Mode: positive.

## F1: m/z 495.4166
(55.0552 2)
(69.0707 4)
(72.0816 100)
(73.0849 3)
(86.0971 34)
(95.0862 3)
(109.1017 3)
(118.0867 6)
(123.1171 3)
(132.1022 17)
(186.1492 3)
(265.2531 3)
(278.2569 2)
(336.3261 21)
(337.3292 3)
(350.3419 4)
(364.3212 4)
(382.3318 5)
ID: Small ions: 132.1022 C6H14NO2+, 118.0867 C5H12NO2+. RT 61.2 min.

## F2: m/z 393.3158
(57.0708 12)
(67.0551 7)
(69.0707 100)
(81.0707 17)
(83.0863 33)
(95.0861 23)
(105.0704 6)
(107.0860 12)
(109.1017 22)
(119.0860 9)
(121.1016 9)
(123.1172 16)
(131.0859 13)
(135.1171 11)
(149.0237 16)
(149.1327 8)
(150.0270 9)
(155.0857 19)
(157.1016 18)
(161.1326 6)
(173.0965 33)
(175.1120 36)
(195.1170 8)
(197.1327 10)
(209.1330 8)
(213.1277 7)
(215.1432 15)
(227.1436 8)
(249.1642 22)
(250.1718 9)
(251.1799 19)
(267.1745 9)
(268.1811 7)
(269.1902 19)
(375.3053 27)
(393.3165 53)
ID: Small ions: 161.1326 C12H17+, 157.1016 C12H13+, 155.0857 C12H11+, 149.1327 C11H17+, 135.1171 C10H15+, 131.0859 C10H11+, 123.1172 C9H15+, 121.1016 C9H13+, 119.0860 C9H11+, 109.1017 C8H13+, 107.0860 C8H11+, 105.0704 C8H9+, 95.0861 C7H11+. RT 61.2 min.

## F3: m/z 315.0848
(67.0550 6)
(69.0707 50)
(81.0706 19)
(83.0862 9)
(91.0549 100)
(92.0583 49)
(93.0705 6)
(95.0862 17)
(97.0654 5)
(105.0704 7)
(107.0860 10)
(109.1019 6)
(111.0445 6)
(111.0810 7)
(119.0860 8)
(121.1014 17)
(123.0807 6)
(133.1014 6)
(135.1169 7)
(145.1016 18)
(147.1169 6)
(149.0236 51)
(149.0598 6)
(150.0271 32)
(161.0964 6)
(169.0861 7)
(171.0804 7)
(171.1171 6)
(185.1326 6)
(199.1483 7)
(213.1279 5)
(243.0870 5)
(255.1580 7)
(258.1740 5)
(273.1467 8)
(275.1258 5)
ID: Small ions: 171.0804 C12H11O+, 147.1169 C11H15+, 145.1016 C11H13+, 133.1014 C10H13+, 123.0807 C8H11O+, 121.1014 C9H13+, 119.0860 C9H11+, 111.0810 C7H11O+, 111.0445 C6H7O2+, 107.0860 C8H11+, 105.0704 C8H9+, 95.0862 C7H11+, 93.0705 C7H9+, 91.0549 C7H7+. Possible markers: 91.0549 (benzyl or tropylium). RT 61.2 min.

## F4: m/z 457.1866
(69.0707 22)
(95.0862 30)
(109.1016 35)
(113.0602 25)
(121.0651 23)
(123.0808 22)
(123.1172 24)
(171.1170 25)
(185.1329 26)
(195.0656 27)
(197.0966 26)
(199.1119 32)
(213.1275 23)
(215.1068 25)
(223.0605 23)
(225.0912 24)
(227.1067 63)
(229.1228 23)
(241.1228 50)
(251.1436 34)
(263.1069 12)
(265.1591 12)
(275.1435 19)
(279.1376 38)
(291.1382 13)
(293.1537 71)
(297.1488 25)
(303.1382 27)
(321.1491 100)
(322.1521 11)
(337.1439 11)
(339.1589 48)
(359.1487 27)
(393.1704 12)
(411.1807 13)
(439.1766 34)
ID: Probably not a sample metabolite as such: calcium adduct ion, CaC16H35NO11+. RT 61.2 min.

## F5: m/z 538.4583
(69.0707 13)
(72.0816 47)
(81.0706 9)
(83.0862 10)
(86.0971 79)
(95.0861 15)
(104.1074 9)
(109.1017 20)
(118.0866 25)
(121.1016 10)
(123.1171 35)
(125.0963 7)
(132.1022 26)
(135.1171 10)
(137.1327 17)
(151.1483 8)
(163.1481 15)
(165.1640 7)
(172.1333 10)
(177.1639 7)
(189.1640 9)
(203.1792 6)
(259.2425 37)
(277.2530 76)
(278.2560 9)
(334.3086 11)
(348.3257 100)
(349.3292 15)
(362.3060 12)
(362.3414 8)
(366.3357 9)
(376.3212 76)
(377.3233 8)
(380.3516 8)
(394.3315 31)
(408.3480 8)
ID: Small ions: 172.1333 C9H18NO2+, 165.1640 C12H21+, 163.1481 C12H19+, 151.1483 C11H19+, 137.1327 C10H17+, 135.1171 C10H15+, 132.1022 C6H14NO2+, 125.0963 C8H13O+, 123.1171 C9H15+, 121.1016 C9H13+, 118.0866 C5H12NO2+, 109.1017 C8H13+, 104.1074 C5H14NO+, 95.0861 C7H11+, 83.0862 C6H11+. RT 61.3 min.

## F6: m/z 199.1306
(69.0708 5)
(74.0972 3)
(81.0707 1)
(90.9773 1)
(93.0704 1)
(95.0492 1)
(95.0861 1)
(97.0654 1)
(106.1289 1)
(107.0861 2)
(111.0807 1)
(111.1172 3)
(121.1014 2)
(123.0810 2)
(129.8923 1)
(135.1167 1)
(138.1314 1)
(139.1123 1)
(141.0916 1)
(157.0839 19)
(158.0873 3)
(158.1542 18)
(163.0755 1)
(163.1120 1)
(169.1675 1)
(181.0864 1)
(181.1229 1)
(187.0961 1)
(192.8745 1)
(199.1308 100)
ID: Small ions: 123.0810 C8H11O+. RT 61.3 min.

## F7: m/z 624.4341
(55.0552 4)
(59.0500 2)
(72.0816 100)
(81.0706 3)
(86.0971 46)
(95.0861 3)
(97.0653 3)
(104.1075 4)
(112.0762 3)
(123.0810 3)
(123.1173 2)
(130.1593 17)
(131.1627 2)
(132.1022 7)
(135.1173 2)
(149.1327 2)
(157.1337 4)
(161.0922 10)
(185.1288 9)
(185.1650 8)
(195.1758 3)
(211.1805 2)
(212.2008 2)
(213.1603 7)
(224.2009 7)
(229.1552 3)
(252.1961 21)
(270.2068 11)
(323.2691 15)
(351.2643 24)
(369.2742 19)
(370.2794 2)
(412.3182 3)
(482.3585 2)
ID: Small ions: 161.0922 C6H13N2O3+, 132.1022 C6H14NO2+, 130.1593 C8H20N+. RT 61.3 min.

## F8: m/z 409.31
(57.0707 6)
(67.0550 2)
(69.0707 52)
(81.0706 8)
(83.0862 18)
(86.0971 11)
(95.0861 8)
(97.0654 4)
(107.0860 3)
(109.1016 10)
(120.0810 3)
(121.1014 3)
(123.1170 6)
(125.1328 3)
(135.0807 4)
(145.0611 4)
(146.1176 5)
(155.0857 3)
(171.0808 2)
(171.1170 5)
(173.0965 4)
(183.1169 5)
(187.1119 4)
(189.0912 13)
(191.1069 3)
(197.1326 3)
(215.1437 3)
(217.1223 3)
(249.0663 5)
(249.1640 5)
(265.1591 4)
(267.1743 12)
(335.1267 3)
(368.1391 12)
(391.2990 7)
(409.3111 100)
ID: Small ions: 171.1170 C13H15+, 155.0857 C12H11+, 146.1176 C7H16NO2+, 145.0611 C5H9N2O3+, 135.0807 C9H11O+, 125.1328 C9H17+, 123.1170 C9H15+, 121.1014 C9H13+, 120.0810 C8H10N+, 109.1016 C8H13+, 107.0860 C8H11+, 97.0654 C6H9O+, 95.0861 C7H11+. RT 61.3 min.

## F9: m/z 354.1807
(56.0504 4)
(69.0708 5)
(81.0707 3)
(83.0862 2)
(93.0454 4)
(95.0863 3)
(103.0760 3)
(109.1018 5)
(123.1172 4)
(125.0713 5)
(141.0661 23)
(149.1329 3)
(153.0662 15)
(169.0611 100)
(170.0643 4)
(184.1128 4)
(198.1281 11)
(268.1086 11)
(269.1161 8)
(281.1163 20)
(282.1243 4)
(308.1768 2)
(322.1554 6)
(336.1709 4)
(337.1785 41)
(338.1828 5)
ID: Small ions: 169.0611 C7H9N2O3+, 153.0662 C7H9N2O2+, 141.0661 C6H9N2O2+, 125.0713 C6H9N2O+. RT 61.3 min.

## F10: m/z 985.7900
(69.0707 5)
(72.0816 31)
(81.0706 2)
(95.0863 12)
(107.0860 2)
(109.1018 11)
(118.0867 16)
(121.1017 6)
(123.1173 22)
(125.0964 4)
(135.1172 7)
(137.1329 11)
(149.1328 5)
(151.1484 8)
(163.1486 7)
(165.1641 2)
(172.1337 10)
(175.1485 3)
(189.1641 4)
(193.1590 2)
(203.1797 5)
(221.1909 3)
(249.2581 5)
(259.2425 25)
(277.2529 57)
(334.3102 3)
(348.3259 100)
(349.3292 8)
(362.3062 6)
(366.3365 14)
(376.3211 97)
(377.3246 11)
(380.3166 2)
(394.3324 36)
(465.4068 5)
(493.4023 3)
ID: Small ions: 172.1337 C9H18NO2+, 163.1486 C12H19+, 151.1484 C11H19+, 137.1329 C10H17+, 135.1172 C10H15+, 123.1173 C9H15+, 121.1017 C9H13+, 118.0867 C5H12NO2+, 109.1018 C8H13+. RT 61.3 min.

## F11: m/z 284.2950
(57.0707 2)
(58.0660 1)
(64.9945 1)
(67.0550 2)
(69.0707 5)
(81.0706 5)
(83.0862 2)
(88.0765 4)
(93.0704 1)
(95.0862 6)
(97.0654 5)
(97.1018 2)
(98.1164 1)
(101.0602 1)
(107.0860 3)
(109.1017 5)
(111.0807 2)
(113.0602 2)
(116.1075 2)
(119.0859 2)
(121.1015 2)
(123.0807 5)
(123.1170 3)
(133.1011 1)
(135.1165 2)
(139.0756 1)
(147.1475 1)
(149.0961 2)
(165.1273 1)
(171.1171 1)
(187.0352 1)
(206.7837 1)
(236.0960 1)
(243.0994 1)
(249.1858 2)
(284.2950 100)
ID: Small ions: 116.1075 C6H14NO+, 97.1018 C7H13+. RT 61.3 min.

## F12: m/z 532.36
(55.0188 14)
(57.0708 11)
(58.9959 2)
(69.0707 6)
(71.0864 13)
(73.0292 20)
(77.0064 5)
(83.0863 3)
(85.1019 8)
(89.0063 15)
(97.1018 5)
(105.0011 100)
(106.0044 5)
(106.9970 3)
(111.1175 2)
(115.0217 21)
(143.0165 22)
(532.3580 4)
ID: Not annotated. RT 61.4 min.

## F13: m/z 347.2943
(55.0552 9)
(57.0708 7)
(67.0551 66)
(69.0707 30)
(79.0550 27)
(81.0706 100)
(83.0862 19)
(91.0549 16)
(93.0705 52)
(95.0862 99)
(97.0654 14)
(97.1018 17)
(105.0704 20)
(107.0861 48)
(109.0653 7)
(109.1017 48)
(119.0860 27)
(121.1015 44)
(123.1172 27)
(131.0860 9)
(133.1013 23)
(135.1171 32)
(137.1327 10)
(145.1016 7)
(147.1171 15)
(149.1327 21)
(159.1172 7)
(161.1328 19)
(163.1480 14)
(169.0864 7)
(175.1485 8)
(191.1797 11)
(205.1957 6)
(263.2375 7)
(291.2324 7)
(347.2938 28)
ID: Small ions: 163.1480 C12H19+, 161.1328 C12H17+, 159.1172 C12H15+, 149.1327 C11H17+, 147.1171 C11H15+, 145.1016 C11H13+, 137.1327 C10H17+, 135.1171 C10H15+, 133.1013 C10H13+, 131.0860 C10H11+, 123.1172 C9H15+, 121.1015 C9H13+, 119.0860 C9H11+, 109.1017 C8H13+, 109.0653 C7H9O+, 107.0861 C8H11+, 105.0704 C8H9+, 97.1018 C7H13+, 97.0654 C6H9O+, 95.0862 C7H11+, 93.0705 C7H9+. RT 61.4 min.

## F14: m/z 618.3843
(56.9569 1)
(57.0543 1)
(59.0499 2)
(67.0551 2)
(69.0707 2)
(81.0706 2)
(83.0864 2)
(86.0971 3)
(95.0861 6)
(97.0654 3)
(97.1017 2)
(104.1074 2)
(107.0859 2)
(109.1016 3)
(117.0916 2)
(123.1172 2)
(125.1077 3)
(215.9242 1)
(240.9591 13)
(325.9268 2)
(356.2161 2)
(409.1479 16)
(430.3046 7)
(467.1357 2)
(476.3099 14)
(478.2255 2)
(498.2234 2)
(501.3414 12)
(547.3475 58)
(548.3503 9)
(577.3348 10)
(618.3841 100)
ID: Small ions: 125.1077 C7H13N2+, 109.1016 C8H13+, 97.0654 C6H9O+, 95.0861 C7H11+. RT 61.4 min.

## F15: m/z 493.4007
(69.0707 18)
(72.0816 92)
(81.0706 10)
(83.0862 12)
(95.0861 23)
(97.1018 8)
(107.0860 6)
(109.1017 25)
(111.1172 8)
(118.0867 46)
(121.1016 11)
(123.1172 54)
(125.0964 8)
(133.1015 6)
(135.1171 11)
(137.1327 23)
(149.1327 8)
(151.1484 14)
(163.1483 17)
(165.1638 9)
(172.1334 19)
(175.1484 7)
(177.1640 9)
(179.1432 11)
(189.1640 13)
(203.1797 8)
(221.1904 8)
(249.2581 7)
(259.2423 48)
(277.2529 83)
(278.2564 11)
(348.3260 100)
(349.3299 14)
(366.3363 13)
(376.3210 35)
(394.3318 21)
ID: Small ions: 172.1334 C9H18NO2+, 165.1638 C12H21+, 163.1483 C12H19+, 151.1484 C11H19+, 149.1327 C11H17+, 137.1327 C10H17+, 135.1171 C10H15+, 133.1015 C10H13+, 125.0964 C8H13O+, 123.1172 C9H15+, 121.1016 C9H13+, 118.0867 C5H12NO2+, 111.1172 C8H15+, 109.1017 C8H13+, 107.0860 C8H11+, 97.1018 C7H13+, 95.0861 C7H11+. RT 61.5 min.

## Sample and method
Organism or sample type: Aspergillus terreus
Instrument: Q Exactive
Study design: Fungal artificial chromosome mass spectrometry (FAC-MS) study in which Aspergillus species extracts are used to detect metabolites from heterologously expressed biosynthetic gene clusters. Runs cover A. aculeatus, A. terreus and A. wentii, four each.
Title: FAC-MS A terreus
